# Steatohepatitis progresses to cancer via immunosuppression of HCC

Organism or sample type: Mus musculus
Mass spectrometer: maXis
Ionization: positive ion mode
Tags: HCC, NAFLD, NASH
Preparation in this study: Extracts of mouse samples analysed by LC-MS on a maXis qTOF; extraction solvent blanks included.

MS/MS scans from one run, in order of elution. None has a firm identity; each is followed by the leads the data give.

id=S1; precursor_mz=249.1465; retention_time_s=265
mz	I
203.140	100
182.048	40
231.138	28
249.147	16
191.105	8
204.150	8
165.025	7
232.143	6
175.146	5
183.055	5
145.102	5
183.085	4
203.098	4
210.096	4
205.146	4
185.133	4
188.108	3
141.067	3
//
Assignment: The ion is C15H21O3+. This scan alone may not settle the call.

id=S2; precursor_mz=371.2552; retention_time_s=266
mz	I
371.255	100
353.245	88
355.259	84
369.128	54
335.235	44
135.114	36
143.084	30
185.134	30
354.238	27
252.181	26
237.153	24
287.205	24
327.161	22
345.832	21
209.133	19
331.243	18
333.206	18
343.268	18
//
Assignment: The ion is C24H35O3+. This scan alone may not settle the call. Some main peaks are unassigned, so the spectrum may be mixed.

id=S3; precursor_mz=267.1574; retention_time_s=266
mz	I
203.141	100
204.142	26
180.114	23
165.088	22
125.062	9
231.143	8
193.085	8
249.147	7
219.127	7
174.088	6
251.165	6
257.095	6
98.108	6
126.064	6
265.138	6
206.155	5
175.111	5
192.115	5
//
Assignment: Likely formula C15H22O4 ([M+H]+, ion C15H23O4+). Confidence 0.88.
Annotated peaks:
- 175.111 = C12H15O+ loss of C3H8O3
- 193.085 = C11H13O3+ loss of C4H10O
- 203.141 = C14H19O+ loss of CH2O2 + H2O
- 249.147 = C15H21O3+ loss of H2O

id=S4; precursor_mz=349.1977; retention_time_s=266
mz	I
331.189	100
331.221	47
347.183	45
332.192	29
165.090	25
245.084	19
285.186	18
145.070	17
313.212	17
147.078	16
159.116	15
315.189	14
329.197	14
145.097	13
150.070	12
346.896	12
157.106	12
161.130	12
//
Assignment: Tentative composition C20H29O5+. This scan alone may not settle the call.

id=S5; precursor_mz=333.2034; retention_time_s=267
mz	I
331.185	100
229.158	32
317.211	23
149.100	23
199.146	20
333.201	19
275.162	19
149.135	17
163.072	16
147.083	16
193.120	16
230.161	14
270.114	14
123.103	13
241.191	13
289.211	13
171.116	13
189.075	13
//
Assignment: Tentative composition C20H29O4+. This scan alone may not settle the call. Some main peaks are unassigned, so the spectrum may be mixed.

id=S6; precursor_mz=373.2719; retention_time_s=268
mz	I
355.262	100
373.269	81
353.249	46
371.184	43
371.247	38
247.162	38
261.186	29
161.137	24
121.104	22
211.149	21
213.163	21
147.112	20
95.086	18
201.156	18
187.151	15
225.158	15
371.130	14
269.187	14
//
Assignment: Tentative composition C24H37O3+.

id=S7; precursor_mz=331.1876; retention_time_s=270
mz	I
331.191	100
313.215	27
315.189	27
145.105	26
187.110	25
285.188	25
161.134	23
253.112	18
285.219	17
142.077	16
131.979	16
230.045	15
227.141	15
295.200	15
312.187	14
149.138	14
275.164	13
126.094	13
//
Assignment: The ion is C20H27O4+. This scan alone may not settle the call. Some main peaks are unassigned, so the spectrum may be mixed.

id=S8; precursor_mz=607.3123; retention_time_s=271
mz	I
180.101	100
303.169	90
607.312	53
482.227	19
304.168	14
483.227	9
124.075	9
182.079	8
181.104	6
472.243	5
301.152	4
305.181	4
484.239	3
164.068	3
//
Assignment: Likely formula C33H42N4O7 ([M+H]+, ion C33H43N4O7+). Class: Tetrapyrroles and derivatives. Confidence 0.87.
Annotated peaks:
- 124.075 = C7H10NO+
- 180.101 = C10H14NO2+
- 607.312 = C33H43N4O7+ (precursor)
